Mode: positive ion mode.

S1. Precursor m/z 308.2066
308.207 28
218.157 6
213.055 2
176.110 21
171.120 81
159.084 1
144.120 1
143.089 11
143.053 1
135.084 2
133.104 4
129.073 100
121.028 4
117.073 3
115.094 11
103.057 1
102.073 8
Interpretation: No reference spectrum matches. Candidate ion formulas, none certain: C18H30NOS+ (78% of fragment height). RT 6.1 min.

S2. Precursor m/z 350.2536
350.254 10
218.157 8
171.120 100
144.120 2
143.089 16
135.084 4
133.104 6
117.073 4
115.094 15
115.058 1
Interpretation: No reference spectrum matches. Candidate ion formulas, none certain: C21H36NOS+ (82% of fragment height). RT 7.9 min.

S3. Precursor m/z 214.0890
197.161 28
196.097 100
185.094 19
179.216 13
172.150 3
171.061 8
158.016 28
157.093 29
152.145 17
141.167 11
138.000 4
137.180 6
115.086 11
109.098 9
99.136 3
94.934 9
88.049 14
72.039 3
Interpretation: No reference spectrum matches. No confident formula. RT 8.2 min.

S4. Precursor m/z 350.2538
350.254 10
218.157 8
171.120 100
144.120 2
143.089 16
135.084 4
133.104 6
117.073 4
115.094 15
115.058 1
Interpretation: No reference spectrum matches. Candidate ion formulas, none certain: C21H36NOS+ (82% of fragment height). RT 9.1 min.

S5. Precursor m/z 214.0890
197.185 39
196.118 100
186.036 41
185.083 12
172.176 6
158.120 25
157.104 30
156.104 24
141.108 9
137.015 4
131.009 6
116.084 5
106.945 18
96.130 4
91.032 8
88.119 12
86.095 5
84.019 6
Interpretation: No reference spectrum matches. No confident formula. Fragments with one fitting formula: 86.095 C5H12N+. RT 8.8 min.

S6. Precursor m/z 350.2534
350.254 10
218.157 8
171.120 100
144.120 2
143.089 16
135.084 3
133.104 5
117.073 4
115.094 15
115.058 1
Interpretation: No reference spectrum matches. Candidate ion formulas, none certain: C21H36NOS+ (82% of fragment height). RT 6.4 min.

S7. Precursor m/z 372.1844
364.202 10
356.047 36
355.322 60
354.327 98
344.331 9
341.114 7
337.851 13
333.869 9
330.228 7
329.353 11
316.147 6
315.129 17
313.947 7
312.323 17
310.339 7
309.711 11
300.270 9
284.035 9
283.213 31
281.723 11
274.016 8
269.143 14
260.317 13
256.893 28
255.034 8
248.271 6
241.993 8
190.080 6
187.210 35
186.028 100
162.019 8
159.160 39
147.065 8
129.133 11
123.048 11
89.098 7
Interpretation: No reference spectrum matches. No confident formula. Fragments with one fitting formula: 159.160 C7H19N4+, 89.098 C5H13O+. RT 9.4 min.

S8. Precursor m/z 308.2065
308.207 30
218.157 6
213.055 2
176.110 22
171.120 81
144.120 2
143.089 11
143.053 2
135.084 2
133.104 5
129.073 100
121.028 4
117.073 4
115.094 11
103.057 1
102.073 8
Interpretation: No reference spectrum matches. Candidate ion formulas, none certain: C18H30NOS+ (77% of fragment height). RT 6.3 min.

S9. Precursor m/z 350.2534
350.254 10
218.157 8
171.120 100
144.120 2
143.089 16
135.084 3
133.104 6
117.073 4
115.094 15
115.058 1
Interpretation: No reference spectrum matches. Candidate ion formulas, none certain: C21H36NOS+ (82% of fragment height). RT 7.5 min.

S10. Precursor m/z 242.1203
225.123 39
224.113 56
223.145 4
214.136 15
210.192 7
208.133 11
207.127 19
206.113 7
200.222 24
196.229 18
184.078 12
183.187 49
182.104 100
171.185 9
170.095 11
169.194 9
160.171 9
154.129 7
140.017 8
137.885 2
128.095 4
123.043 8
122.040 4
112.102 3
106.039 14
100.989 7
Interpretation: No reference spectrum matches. No confident formula. Precursor loses H2S to 208.133. RT 7.4 min.

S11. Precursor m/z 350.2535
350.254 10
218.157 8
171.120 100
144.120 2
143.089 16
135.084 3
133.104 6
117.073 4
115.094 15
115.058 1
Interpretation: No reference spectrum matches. Candidate ion formulas, none certain: C21H36NOS+ (82% of fragment height). RT 6.7 min.

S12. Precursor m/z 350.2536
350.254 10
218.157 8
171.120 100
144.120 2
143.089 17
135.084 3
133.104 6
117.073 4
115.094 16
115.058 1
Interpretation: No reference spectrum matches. Candidate ion formulas, none certain: C21H36NOS+ (82% of fragment height). RT 7.3 min.

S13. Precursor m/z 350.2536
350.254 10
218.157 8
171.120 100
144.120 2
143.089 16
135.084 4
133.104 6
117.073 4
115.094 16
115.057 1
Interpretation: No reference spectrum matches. Candidate ion formulas, none certain: C21H36NOS+ (82% of fragment height). RT 8.1 min.

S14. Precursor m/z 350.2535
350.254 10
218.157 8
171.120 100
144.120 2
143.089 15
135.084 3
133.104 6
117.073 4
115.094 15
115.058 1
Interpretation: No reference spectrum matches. Candidate ion formulas, none certain: C21H36NOS+ (82% of fragment height). RT 8.6 min.

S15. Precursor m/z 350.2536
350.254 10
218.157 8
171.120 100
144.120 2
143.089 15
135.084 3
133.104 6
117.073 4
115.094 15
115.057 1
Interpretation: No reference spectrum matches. Candidate ion formulas, none certain: C21H36NOS+ (82% of fragment height). RT 9.3 min.

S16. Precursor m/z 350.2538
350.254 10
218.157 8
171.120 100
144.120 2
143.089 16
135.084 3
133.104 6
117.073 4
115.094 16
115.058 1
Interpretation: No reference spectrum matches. Candidate ion formulas, none certain: C21H36NOS+ (81% of fragment height). RT 6.9 min.

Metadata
MS platform: LTQ Velos ETD
Sample: method: lipidomics LC-MS/MS positive mode; run type: blank
Title: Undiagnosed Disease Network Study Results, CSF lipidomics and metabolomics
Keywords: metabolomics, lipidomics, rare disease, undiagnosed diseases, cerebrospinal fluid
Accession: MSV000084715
